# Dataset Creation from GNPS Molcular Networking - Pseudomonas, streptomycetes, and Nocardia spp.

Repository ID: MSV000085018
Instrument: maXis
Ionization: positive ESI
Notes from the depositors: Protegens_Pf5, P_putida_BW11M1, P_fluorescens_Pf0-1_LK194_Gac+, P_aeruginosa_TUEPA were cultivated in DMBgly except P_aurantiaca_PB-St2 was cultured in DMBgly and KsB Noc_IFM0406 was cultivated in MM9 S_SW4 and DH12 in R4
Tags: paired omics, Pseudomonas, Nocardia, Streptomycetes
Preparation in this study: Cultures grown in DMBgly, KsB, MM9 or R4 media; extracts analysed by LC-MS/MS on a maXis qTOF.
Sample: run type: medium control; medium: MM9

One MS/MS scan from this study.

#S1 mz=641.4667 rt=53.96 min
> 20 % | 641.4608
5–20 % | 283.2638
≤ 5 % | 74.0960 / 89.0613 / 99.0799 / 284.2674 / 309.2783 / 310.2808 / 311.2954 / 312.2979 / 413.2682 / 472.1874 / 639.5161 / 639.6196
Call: Fragments with one fitting formula: 74.0960 C4H12N+.
